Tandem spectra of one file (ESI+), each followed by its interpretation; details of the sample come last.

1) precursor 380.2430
strong (>30%): 380.2437 [C21H34NO5+ precursor]
medium (5-30%): 180.1383 [C11H18NO+] 133.0860 89.0598
weak (<5%): 363.1821 363.1451 362.2333 [C21H32NO4+ (loss of H2O)] 362.1618 345.1707 345.1338 327.1592 327.1232 317.1389 299.1281 210.1491 [C12H20NO2+] 177.1123 162.1277 [C11H16N+] 134.0892 102.0675 90.0631 87.0441 [C4H7O2+] 80.0546
Result: Ion C21H34NO5+, likely [M+H]+ of C21H33NO5; structure open. RT 299 s.

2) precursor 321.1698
strong (>30%): 321.1714 [C18H25O5+ precursor] 303.1602 [C18H23O4+ (loss of H2O)] 285.1501 261.1494 [C16H21O3+ (loss of C2H4O2)] 257.1541 [C17H21O2+ (loss of CH2O2 + H2O)] 243.1380 [C16H19O2+ (loss of C2H6O3)] 215.1434 [C15H19O+] 145.1012 119.0856 [C9H11+]
medium (5-30%): 303.1245 275.1654 [C17H23O3+ (loss of CH2O2)] 275.1300 229.1235 [C15H17O2+ (loss of C3H8O3)] 201.1284 [C14H17O+] 197.1331 [C15H17+] 187.1127 [C13H15O+] 173.0971 [C12H13O+] 171.1170 [C13H15+] 159.1175 [C12H15+] 133.1016 [C10H13+] 121.0656 [C8H9O+] 107.0862 [C8H11+]
Result: Ion C18H25O5+, likely [M+H]+ of C18H24O5; structure open. RT 840 s.

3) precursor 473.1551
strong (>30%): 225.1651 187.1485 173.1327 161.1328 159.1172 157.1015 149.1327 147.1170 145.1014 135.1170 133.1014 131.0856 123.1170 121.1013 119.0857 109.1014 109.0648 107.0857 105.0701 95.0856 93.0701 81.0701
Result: Low-mass fragments fit 173.1327 C13H17+, 161.1328 C12H17+, 159.1172 C12H15+, 157.1015 C12H13+, 149.1327 C11H17+, 147.1170 C11H15+, 135.1170 C10H15+, 133.1014 C10H13+, 131.0856 C10H11+, 123.1170 C9H15+, 121.1013 C9H13+, 119.0857 C9H11+, 109.1014 C8H13+, 109.0648 C7H9O+, 107.0857 C8H11+, 105.0701 C8H9+, 95.0856 C7H11+, 93.0701 C7H9+, 81.0701 C6H9+. Ranked ion formulas (unconfirmed): C23H25N2O9+ 0.23. RT 640 s.

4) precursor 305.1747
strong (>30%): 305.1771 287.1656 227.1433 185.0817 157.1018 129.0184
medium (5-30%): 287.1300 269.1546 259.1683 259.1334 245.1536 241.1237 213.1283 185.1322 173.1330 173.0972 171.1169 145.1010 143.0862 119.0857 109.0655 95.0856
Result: Neutral losses: 2 H2O to 269.1546, CH2O2 to 259.1683, C2H6O to 259.1334, C2H4O2 to 245.1536. Low-mass fragments fit 173.1330 C13H17+, 171.1169 C13H15+, 157.1018 C12H13+, 143.0862 C11H11+, 129.0184 C5H5O4+, 119.0857 C9H11+, 95.0856 C7H11+. RT 862 s.

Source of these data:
Source given for the study: environmental samples
Instrument: Q Exactive
Study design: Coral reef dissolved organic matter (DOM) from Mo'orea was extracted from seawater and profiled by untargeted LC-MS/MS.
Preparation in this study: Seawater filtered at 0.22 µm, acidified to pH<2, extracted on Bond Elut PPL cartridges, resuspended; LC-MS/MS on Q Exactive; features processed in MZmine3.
Setting: coral reef, Mo'orea
Method: Q Exactive LC-MS/MS, PPL extract
Material: seawater DOM (PPL extract)
Title: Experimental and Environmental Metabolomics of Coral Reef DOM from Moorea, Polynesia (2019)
